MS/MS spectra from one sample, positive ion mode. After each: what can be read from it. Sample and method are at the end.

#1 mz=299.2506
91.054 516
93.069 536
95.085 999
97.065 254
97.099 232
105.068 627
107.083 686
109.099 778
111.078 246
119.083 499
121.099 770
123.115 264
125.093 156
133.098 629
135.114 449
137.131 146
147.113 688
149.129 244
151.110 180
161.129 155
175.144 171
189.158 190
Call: Low-mass fragments fit 95.085 C7H11+, 93.069 C7H9+, 91.054 C7H7+. Formula: undetermined. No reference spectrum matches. RT 398 s.

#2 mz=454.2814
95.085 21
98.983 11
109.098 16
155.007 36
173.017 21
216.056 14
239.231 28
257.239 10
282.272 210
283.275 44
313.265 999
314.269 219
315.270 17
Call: Ion formula probably C21H43NO7P+. The selected precursor is its M+2 isotope peak. Estimated probability 0.51. RT 387 s.

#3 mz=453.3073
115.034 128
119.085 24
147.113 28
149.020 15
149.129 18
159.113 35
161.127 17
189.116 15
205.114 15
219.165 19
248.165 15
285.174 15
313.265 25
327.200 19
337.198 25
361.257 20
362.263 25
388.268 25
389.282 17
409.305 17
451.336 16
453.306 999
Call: Low-mass fragments fit 149.129 C6H17N2O2+, 147.113 C6H15N2O2+. Formula: undetermined. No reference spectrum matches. RT 406 s.

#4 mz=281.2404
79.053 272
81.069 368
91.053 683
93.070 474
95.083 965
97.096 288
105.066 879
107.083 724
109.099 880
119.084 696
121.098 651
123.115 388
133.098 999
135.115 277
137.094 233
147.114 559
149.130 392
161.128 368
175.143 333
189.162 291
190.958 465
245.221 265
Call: Losses from the precursor: 2 H2O to 245.221. Low-mass fragments fit 81.069 C6H9+. Formula: undetermined. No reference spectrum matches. RT 396 s.

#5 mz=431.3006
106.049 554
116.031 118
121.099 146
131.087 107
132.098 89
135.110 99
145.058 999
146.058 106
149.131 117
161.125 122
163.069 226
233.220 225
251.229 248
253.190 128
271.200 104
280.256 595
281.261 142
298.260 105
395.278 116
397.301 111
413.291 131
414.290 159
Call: Losses from the precursor: H2O to 413.291, 2 H2O to 395.278. Formula: undetermined. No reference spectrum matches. RT 389 s.

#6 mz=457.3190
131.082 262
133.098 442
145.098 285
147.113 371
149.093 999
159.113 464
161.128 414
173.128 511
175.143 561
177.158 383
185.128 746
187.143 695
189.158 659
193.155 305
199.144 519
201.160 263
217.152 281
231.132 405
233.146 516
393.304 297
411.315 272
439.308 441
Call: Losses from the precursor: H2O to 439.308, CH2O2 to 411.315, CH2O2 + H2O to 393.304. Low-mass fragments fit 147.113 C6H15N2O2+, 131.082 C5H11N2O2+. Formula: undetermined. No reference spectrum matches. RT 383 s.

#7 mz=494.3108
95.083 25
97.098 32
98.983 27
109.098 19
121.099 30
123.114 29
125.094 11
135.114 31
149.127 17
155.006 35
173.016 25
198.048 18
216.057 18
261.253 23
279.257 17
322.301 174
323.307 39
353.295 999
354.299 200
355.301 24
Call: Ion formula probably C27H44NO7+. The call may need more than this one scan. Estimated probability 0.61. RT 416 s.

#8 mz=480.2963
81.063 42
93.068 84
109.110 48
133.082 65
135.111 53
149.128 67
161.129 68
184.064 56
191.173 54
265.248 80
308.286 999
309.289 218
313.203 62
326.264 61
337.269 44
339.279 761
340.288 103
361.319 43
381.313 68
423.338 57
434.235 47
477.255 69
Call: Losses from the precursor: C2H8NO4P to 339.279. Low-mass fragments fit 149.128 C6H17N2O2+. Formula: undetermined. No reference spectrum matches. RT 390 s.

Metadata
Organism: Mus musculus
MS platform: impact
Sample: extract: methanol-water (1:1); health: healthy; method: C18 RP-UHPLC, Bruker Maxis Impact, positive ESI; material: caecum tissue
Project: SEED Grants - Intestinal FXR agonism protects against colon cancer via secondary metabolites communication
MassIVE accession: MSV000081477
